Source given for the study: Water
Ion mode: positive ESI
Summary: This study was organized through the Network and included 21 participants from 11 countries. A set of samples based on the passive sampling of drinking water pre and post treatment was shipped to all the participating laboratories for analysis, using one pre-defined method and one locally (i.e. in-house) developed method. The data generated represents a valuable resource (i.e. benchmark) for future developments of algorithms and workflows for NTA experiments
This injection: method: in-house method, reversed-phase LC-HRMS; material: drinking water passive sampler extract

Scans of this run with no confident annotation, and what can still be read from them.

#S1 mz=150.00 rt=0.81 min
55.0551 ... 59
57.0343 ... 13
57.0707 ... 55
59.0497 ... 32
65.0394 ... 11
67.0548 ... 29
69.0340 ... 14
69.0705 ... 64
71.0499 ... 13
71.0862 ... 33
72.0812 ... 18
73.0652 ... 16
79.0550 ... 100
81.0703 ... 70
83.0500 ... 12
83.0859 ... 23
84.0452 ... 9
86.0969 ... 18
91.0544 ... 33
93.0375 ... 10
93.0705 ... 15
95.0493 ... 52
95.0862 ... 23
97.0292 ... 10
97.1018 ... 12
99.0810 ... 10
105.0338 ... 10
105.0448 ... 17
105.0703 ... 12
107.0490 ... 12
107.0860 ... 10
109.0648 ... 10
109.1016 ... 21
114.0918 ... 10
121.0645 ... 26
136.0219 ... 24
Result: Unknown.

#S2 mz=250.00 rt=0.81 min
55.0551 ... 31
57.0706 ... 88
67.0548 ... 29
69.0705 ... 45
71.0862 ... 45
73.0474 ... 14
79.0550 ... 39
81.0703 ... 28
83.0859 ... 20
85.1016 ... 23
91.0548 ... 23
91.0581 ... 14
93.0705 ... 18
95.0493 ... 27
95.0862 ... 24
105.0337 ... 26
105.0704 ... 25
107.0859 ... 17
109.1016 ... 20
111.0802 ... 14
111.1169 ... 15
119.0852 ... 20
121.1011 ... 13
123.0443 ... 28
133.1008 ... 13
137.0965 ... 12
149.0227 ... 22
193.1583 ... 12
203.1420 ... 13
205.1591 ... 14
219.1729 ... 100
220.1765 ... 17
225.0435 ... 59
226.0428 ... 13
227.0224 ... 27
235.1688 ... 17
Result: Fragments with one fitting formula: 95.0493 C6H7O+.

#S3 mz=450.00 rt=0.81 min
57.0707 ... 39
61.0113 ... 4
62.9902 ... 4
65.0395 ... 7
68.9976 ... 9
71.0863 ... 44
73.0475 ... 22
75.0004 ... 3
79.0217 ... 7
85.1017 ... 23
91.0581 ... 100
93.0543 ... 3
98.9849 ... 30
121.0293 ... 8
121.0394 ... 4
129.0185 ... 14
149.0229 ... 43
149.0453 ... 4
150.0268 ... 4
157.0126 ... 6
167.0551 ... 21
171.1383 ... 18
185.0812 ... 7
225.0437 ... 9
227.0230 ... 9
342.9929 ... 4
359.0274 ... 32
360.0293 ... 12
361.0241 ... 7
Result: Reads as inorganic or metal-containing ion. A better scan would help confirm this.
